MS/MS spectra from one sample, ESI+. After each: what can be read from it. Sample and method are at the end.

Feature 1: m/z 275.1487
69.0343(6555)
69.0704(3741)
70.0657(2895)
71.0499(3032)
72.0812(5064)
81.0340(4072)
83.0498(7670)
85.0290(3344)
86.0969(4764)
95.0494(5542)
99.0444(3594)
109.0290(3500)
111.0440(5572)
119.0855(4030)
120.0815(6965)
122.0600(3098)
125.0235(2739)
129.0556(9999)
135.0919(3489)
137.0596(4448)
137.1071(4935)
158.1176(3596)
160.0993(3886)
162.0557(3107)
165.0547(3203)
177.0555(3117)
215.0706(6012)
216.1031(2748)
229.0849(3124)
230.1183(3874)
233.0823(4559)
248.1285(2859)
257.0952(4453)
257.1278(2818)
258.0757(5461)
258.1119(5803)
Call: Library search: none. Formula: undetermined. By mass alone: 129.0556 C6H9O3+, 120.0815 C8H10N+, 95.0494 C6H7O+, 86.0969 C5H12N+, 83.0498 C5H7O+, 81.0340 C5H5O+, 72.0812 C4H10N+, 69.0343 C4H5O+. Commonly read as 120.0815 (phenylalanine immonium), 86.0969 (leucine or isoleucine immonium), though other structures fit. RT = 562 s

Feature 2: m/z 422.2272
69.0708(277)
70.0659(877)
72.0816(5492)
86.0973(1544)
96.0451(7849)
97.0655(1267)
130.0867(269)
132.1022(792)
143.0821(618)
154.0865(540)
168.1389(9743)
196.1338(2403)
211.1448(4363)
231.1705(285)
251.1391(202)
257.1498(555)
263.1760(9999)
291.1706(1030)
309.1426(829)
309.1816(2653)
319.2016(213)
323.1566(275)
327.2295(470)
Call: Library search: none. Formula: undetermined. By mass alone: 168.1389 C10H18NO+, 143.0821 C6H11N2O2+, 132.1022 C6H14NO2+, 97.0655 C6H9O+, 96.0451 C5H6NO+, 86.0973 C5H12N+, 72.0816 C4H10N+, 70.0659 C4H8N+. Commonly read as 86.0973 (leucine or isoleucine immonium), though other structures fit. RT = 562 s

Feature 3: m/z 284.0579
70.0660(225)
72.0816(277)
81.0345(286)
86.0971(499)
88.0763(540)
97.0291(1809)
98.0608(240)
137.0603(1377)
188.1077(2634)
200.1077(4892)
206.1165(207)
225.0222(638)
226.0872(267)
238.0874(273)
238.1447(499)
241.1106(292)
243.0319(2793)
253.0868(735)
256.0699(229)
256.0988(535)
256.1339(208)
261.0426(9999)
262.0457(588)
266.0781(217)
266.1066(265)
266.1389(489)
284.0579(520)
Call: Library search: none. Formula: undetermined. By mass alone: 97.0291 C5H5O2+, 88.0763 C4H10NO+. RT = 562 s

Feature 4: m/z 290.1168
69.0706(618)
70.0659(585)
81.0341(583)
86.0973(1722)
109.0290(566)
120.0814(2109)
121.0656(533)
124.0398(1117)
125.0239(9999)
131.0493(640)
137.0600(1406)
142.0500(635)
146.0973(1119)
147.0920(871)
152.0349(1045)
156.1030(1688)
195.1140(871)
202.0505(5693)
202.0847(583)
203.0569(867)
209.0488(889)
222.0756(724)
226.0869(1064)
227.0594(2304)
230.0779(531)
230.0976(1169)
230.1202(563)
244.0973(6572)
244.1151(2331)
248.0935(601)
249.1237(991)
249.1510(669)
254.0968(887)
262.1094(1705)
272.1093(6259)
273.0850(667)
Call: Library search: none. Formula: undetermined. Neutral losses: C2H4O2 to 230.0976. By mass alone: 156.1030 C8H14NO2+, 147.0920 C9H11N2+, 146.0973 C10H12N+, 142.0500 C6H8NO3+, 125.0239 C6H5O3+, 124.0398 C6H6NO2+, 120.0814 C8H10N+, 86.0973 C5H12N+. Commonly read as 120.0814 (phenylalanine immonium), 86.0973 (leucine or isoleucine immonium), though other structures fit. RT = 562 s

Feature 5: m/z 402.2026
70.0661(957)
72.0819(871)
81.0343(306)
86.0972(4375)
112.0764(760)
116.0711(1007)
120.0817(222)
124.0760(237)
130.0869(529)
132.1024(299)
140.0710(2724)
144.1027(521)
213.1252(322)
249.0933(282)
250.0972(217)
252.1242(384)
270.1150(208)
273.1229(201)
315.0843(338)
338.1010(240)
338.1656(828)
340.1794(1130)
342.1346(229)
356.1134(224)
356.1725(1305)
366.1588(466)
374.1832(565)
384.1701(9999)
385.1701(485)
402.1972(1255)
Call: Peaks explained: 140.0710 C7H10NO2+, 116.0711 C5H10NO2+, 86.0972 C5H12N+. Ion formula probably C21H28N3O5+. (p = 0.80). RT = 563 s

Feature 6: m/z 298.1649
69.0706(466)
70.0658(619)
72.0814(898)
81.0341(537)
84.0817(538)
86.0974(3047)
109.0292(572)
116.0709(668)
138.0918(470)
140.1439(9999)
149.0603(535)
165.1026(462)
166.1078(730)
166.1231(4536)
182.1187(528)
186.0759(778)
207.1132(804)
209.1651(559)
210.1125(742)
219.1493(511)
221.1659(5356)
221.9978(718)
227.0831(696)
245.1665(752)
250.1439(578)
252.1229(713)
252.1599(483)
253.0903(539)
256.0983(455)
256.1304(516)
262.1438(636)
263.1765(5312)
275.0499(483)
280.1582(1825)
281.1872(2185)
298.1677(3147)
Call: Ion formula probably C15H24NO5+. (p = 0.87). RT = 563 s.
Ranked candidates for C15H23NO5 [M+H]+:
- Streptovitacin A, CC1CC(C)(O)CC(C(O)CC2CC(=O)N=C(O)C2)C1=O 0.17
- CCC(C)C(O)C1=C(C(=O)O)N2C(=O)C(C(C)O)C2C1C 0.03
- something else 0.80

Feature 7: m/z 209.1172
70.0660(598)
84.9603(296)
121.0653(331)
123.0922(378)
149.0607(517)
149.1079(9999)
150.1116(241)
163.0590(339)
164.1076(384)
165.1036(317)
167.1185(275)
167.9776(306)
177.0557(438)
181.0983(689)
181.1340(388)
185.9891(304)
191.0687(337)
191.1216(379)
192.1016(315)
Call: Ion formula probably C12H17O3+. Some main peaks are unassigned, so the spectrum may be mixed. RT = 562 s

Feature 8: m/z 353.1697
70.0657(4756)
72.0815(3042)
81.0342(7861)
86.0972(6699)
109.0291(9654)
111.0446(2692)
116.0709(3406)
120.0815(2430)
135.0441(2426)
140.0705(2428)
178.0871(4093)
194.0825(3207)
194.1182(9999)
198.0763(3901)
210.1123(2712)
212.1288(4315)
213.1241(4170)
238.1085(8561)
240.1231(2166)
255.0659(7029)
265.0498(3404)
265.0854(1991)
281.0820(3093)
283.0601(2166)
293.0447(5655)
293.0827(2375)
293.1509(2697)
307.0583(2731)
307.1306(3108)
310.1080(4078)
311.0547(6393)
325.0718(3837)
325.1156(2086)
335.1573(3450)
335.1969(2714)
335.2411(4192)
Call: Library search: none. Tentative formulas, best first: C17H25N2O6+ (score 0.64, explains 62%). Top candidate: [M+H]+ of C17H24N2O6. Assuming C17H25N2O6+: fragment formulas: 194.1182 C11H16NO2+, 109.0291 C6H5O2+. Neutral losses: C2H6O to 307.1306, C2H4O2 to 293.1509. RT = 562 s

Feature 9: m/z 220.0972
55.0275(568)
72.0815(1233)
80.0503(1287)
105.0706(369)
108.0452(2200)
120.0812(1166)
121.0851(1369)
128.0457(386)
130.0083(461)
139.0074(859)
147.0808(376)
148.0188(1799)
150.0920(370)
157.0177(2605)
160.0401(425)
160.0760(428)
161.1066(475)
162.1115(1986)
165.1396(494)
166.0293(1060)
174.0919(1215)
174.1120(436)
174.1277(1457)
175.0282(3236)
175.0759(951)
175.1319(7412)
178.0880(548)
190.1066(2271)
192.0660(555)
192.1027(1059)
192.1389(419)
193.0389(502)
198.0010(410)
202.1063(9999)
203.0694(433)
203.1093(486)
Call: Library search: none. Formula: undetermined. Neutral losses: CO to 192.1027, CH2O2 to 174.0919. By mass alone: 120.0812 C8H10N+, 108.0452 C6H6NO+, 80.0503 C5H6N+, 72.0815 C4H10N+. RT = 562 s

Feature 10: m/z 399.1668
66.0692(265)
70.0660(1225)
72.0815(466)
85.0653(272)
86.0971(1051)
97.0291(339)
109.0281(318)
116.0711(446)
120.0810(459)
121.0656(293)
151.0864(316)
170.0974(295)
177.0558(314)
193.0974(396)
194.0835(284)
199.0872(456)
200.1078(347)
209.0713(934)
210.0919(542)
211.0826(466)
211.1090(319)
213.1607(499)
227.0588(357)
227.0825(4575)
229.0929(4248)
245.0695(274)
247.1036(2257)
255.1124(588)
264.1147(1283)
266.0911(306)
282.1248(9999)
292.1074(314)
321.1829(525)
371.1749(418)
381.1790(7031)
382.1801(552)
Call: Fragments: 282.1248 C16H16N3O2+, 227.0825 C13H11N2O2+. Ion C20H23N4O5+, likely [M+H]+ of C20H22N4O5; structure open. (p = 0.76). RT = 562 s

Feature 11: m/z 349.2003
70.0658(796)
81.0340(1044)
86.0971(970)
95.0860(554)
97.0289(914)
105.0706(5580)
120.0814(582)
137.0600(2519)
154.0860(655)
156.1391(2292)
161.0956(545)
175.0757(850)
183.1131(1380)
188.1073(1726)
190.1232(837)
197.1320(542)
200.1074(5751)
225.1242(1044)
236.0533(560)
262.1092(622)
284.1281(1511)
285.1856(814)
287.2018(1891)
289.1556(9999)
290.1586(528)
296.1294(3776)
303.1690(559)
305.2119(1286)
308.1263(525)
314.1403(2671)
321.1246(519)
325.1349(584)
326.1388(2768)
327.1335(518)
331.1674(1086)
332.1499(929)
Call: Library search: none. Formula: undetermined. Neutral losses: CO2 to 305.2119. By mass alone: 156.1391 C9H18NO+, 120.0814 C8H10N+, 105.0706 C8H9+, 97.0289 C5H5O2+, 95.0860 C7H11+, 86.0971 C5H12N+, 81.0340 C5H5O+, 70.0658 C4H8N+. RT = 562 s

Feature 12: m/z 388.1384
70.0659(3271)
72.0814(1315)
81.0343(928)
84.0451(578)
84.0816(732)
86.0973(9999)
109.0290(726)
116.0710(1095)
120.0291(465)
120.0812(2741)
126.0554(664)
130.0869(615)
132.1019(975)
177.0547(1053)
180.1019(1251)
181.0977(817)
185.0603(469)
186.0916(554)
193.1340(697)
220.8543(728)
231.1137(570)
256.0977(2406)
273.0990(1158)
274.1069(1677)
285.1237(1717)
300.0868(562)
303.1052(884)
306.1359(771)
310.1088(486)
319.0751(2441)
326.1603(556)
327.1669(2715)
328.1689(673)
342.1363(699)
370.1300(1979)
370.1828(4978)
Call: Peaks explained: 86.0973 C5H12N+, 70.0659 C4H8N+. Ion formula probably C20H22NO7+. (p = 0.56). RT = 563 s

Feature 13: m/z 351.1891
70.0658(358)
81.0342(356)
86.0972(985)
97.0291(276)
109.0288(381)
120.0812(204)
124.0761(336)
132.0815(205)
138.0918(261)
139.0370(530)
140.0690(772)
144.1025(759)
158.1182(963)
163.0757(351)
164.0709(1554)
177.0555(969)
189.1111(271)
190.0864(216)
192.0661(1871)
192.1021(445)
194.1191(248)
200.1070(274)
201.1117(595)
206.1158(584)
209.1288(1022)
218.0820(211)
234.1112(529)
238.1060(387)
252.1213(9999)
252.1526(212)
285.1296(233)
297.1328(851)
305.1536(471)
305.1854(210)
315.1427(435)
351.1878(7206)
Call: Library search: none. Formula: undetermined. By mass alone: 158.1182 C8H16NO2+, 144.1025 C7H14NO2+, 86.0972 C5H12N+. RT = 562 s

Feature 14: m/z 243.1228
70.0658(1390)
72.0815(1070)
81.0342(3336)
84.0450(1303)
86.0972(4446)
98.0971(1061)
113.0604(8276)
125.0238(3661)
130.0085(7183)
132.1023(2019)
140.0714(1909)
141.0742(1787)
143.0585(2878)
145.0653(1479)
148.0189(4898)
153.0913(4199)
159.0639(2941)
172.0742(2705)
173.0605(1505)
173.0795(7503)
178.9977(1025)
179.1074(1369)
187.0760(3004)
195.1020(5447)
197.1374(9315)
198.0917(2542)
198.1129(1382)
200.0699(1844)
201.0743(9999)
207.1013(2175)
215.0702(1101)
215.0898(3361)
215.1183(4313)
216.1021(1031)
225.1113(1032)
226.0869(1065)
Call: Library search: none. Formula: undetermined. Neutral losses: CH2O2 + H2O to 179.1074. By mass alone: 132.1023 C6H14NO2+, 125.0238 C6H5O3+, 113.0604 C6H9O2+, 86.0972 C5H12N+, 84.0450 C4H6NO+, 81.0342 C5H5O+, 72.0815 C4H10N+, 70.0658 C4H8N+. Commonly read as 86.0972 (leucine or isoleucine immonium), though other structures fit. RT = 562 s

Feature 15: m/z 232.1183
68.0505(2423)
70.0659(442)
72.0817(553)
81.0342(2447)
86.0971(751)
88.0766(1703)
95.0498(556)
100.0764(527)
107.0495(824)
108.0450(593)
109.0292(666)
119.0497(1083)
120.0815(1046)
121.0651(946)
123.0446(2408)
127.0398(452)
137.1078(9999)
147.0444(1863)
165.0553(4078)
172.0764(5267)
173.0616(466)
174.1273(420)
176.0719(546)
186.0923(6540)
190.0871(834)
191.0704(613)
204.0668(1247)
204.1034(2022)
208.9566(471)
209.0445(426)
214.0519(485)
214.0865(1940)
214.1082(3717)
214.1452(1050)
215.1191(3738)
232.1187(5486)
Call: Fragment formulas: 214.1082 C10H16NO4+, 165.0553 C9H9O3+, 81.0342 C5H5O+, 68.0505 C4H6N+. Ion formula probably C10H18NO5+. RT = 562 s

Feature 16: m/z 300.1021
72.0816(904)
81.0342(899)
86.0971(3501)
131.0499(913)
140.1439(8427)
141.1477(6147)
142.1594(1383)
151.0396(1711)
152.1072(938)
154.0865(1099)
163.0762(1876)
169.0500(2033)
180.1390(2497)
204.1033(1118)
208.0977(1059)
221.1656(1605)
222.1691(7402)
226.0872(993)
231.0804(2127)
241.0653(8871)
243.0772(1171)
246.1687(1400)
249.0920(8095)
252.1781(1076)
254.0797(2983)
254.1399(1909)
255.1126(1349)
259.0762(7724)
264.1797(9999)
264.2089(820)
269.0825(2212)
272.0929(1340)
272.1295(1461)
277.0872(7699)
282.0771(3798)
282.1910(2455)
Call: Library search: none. Formula: undetermined. By mass alone: 154.0865 C8H12NO2+, 86.0971 C5H12N+, 81.0342 C5H5O+, 72.0816 C4H10N+. Commonly read as 86.0971 (leucine or isoleucine immonium), though other structures fit. RT = 562 s

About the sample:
Source given for the study: cereal vinegar sediment (food)
MS platform: Q Exactive HF-X
Extract: 80% methanol
Method: positive mode, HSS T3, Q Exactive HF-X
Material: cereal vinegar sediment
Data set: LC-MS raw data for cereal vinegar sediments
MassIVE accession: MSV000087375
